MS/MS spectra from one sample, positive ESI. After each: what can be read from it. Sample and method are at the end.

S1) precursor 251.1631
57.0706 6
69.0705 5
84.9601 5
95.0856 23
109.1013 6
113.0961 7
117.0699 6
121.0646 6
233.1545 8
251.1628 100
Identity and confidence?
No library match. No confident formula. Small ions: 121.0646 C8H9O+, 113.0961 C7H13O+, 95.0856 C7H11+. RT = 245 s

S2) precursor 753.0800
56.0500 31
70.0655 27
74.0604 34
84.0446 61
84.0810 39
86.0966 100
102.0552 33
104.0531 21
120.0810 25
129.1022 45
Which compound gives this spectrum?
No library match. No confident formula. Small ions: 129.1022 C6H13N2O+, 86.0966 C5H12N+, 84.0446 C4H6NO+. RT = 246 s

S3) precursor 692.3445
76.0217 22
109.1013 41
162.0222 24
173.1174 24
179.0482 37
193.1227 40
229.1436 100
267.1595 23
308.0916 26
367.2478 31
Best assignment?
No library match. No confident formula. Small ions: 173.1174 C9H17O3+, 109.1013 C8H13+. RT = 248 s

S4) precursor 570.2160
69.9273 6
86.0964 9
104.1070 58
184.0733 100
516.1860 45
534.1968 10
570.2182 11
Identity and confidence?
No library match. Ranked ion formulas (unconfirmed): C24H37NNaO13+ (93% of fragment height); C19H41NO16P+ (93% of fragment height); C26H36NO13+ (93% of fragment height). Precursor loses 3 H2O to 516.1860. Small ions: 104.1070 C5H14NO+, 86.0964 C5H12N+. RT = 250 s

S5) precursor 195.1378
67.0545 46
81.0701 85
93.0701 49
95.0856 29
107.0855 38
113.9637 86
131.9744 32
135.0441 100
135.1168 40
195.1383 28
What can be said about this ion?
Fragment formulas: 93.0701 C7H9+, 81.0701 C6H9+, 67.0545 C5H7+. The ion is C12H19O2+. Estimated probability 1.00. RT = 251 s

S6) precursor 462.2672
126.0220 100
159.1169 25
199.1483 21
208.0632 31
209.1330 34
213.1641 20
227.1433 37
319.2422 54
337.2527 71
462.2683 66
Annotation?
Main product ions: 337.2527 C24H33O+, 126.0220 C2H8NO3S+. Tentative composition C26H40NO4S+. Estimated probability 0.64. RT = 253 s

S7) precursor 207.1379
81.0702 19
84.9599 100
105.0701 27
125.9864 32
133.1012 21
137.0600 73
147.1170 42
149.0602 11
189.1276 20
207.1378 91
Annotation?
Fragments: 147.1170 C11H15+, 137.0600 C8H9O2+. The ion is C13H19O2+. Estimated probability 1.00. RT = 255 s.
Possible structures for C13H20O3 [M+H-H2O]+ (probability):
  Methyl jasmonate, CCC=CCC1C(=O)CCC1CC(=O)OC 0.36
  C=C(C)C1CC=C(C)C(O)(CC(=O)OC)C1 0.09
  methyl 2-(2-hydroxy-2-adamantyl)acetate, COC(=O)CC1(O)C2CC3CC(C2)CC1C3 0.09
  methyl 2-(5-hydroxy-2-adamantyl)acetate, COC(=O)CC1C2CC3CC1CC(O)(C3)C2 0.04
  not listed 0.42

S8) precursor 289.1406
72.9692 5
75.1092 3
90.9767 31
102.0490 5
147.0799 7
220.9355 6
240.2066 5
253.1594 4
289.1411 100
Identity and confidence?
Tentative composition C15H22NaO4+. This scan alone may not settle the call. RT = 258 s

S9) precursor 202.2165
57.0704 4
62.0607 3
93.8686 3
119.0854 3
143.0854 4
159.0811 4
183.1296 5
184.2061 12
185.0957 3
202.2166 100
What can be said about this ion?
Assigned ions: 184.2061 C12H26N+, 62.0607 C2H8NO+, 57.0704 C4H9+. The ion is C12H28NO+. RT = 258 s

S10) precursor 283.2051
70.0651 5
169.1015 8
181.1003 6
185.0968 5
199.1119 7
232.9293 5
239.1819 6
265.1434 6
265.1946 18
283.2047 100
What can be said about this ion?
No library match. No confident formula. Precursor loses H2O to 265.1946. Small ions: 169.1015 C13H13+, 70.0651 C4H8N+. RT = 266 s

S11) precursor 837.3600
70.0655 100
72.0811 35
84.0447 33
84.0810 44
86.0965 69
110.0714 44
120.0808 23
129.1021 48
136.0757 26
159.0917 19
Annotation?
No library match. No confident formula. Small ions: 129.1021 C6H13N2O+, 86.0965 C5H12N+, 70.0655 C4H8N+. RT = 270 s

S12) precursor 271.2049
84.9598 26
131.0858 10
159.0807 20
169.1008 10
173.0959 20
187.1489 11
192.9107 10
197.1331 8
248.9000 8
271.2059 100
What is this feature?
Fragments: 187.1489 C14H19+, 173.0959 C12H13O+, 159.0807 C11H11O+, 131.0858 C10H11+. Tentative composition C19H27O+. Estimated probability 0.78. RT = 271 s

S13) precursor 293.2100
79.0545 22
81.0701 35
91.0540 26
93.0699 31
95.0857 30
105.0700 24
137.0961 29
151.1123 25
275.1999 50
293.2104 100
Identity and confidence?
Tentative composition C18H29O3+. This scan alone may not settle the call. Estimated probability 0.67. RT = 272 s

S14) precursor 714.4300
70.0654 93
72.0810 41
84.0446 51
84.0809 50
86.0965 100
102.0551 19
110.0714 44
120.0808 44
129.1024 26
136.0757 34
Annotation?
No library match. No confident formula. Small ions: 86.0965 C5H12N+, 84.0446 C4H6NO+, 70.0654 C4H8N+. RT = 274 s

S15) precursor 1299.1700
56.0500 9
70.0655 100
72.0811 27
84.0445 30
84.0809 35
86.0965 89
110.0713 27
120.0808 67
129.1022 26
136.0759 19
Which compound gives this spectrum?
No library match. No confident formula. Small ions: 120.0808 C8H10N+, 86.0965 C5H12N+, 70.0655 C4H8N+. RT = 274 s

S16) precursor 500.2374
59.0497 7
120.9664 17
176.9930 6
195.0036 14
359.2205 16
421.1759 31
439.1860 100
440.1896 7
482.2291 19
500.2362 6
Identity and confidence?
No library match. Ranked ion formulas (unconfirmed): C26H34N3O7+ (72% of fragment height). Small ions: 59.0497 C3H7O+. RT = 275 s

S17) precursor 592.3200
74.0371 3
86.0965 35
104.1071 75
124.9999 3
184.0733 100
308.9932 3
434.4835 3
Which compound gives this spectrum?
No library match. Ranked ion formulas (unconfirmed): C26H52NNaO10P+ (89% of fragment height). Small ions: 104.1071 C5H14NO+, 86.0965 C5H12N+. RT = 275 s

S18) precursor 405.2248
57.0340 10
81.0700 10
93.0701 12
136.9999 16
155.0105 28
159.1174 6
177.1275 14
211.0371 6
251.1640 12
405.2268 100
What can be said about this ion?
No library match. Ranked ion formulas (unconfirmed): C21H34NaO6+ (97% of fragment height). Small ions: 93.0701 C7H9+, 81.0700 C6H9+, 57.0340 C3H5O+. RT = 276 s

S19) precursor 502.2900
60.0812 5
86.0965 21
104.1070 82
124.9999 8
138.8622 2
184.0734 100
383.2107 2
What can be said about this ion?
Tentative composition C25H45NO7P+. Estimated probability 0.55. RT = 277 s

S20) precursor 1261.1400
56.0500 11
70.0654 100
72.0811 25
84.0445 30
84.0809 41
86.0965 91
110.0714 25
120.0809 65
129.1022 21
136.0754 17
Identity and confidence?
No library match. No confident formula. Small ions: 120.0809 C8H10N+, 86.0965 C5H12N+, 70.0654 C4H8N+. RT = 278 s

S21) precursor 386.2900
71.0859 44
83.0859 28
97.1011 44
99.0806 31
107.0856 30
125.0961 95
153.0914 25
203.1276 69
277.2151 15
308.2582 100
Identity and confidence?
Tentative composition C21H40NO5+. Another ion of the same compound would help confirm this. Estimated probability 0.66. RT = 280 s

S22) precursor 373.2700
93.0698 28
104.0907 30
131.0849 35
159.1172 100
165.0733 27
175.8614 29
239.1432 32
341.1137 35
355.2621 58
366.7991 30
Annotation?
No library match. No confident formula. Small ions: 159.1172 C12H15+, 93.0698 C7H9+. RT = 281 s

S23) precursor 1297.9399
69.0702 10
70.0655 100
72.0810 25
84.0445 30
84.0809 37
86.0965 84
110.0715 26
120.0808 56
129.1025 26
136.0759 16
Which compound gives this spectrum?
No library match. No confident formula. Small ions: 120.0808 C8H10N+, 86.0965 C5H12N+, 70.0655 C4H8N+. RT = 283 s

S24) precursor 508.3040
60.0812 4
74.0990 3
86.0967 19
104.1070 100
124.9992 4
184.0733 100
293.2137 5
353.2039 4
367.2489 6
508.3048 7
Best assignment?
Main product ions: 184.0733 C5H15NO4P+, 104.1070 C5H14NO+, 86.0967 C5H12N+. Likely formula C24H46NO8P ([M+H]+, ion C24H47NO8P+). Likely class: Glycerophospholipids. Estimated probability 0.85. RT = 287 s

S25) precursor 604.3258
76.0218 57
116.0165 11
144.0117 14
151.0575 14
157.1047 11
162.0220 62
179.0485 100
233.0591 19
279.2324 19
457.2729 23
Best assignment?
Fragments: 457.2729 C23H41N2O5S+, 279.2324 C18H31O2+, 162.0220 C5H8NO3S+, 151.0575 C9H11S+, 144.0117 C5H6NO2S+, 76.0218 C2H6NS+. Likely formula C28H49N3O9S ([M+H]+, ion C28H50N3O9S+). Likely class: Carboxylic acids and derivatives. Estimated probability 0.78. RT = 288 s

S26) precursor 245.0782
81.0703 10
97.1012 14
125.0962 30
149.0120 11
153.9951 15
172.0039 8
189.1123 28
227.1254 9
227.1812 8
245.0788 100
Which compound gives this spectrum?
Tentative composition C12H14NaO4+. This scan alone may not settle the call. RT = 299 s

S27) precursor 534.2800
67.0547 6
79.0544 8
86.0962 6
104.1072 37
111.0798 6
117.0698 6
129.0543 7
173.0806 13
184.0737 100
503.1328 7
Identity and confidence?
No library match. No confident formula. Small ions: 129.0543 C6H9O3+, 104.1072 C5H14NO+, 79.0544 C6H7+. RT = 300 s

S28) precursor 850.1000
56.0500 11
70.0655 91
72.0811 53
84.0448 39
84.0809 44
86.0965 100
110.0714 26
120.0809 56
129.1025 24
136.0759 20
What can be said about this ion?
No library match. No confident formula. Small ions: 120.0809 C8H10N+, 86.0965 C5H12N+, 70.0655 C4H8N+. RT = 302 s

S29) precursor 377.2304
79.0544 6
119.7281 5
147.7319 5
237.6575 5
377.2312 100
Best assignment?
Tentative composition C20H34NaO5+. Another ion of the same compound would help confirm this. RT = 303 s

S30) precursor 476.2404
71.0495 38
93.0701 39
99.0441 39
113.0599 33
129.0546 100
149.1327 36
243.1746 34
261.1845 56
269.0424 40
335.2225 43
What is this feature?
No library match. Ranked ion formulas (unconfirmed): C22H39NO8P+ (95% of fragment height). If right, neutral C22H38NO8P, [M+H]+. Under C22H39NO8P+: fragment formulas: 335.2225 C20H31O4+, 269.0424 C8H14O8P+, 261.1845 C17H25O2+, 129.0546 C6H9O3+. Precursor loses C2H8NO4P to 335.2225. RT = 304 s

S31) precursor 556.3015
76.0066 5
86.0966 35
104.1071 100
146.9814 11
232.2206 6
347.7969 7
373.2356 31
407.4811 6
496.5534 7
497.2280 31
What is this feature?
Likely formula C26H48NO8P ([M+Na]+, ion C26H48NNaO8P+). Likely class: Glycerophospholipids. Estimated probability 0.81. RT = 304 s.
Possible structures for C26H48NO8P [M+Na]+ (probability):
  CCCCCc1oc(CCCCCCC(=O)OCC(O)COP(=O)([O-])OCC[N+](C)(C)C)c(C)c1C (in silico) 0.12
  CCCCCc1oc(CCCCCCC(=O)OC(CO)COP(=O)([O-])OCC[N+](C)(C)C)c(C)c1C (in silico) 0.05
  not listed 0.83

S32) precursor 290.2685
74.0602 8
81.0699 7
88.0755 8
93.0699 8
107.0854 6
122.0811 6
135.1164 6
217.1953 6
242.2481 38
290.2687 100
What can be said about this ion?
Peaks explained: 242.2481 C15H32NO+, 93.0699 C7H9+, 88.0755 C4H10NO+, 74.0602 C3H8NO+. Tentative composition C16H36NO3+. Estimated probability 0.66. RT = 305 s.
Possible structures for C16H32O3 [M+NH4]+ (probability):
  16-hydroxypalmitic acid, O=C(O)CCCCCCCCCCCCCCCO 0.28
  hydroxyhexadecanoate, CCCCCCCCCCCCCCC(O)C(=O)O 0.03
  not listed 0.69

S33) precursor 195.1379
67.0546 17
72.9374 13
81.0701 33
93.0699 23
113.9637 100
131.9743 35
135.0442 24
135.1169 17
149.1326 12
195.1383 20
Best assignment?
Fragment formulas: 149.1326 C11H17+, 135.1169 C10H15+, 93.0699 C7H9+, 81.0701 C6H9+, 67.0546 C5H7+. The ion is C12H19O2+. RT = 305 s

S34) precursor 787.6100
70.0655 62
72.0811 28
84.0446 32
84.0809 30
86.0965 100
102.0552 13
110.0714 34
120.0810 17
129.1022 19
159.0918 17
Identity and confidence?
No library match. No confident formula. Small ions: 110.0714 C5H8N3+, 86.0965 C5H12N+, 70.0655 C4H8N+. RT = 308 s

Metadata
Source: Mus musculus
MS platform: Q Exactive
Preparation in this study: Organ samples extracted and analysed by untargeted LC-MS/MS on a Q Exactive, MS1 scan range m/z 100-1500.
Material: lung
Sex: female
Study: ABX 3D Mouse Plates 22-28
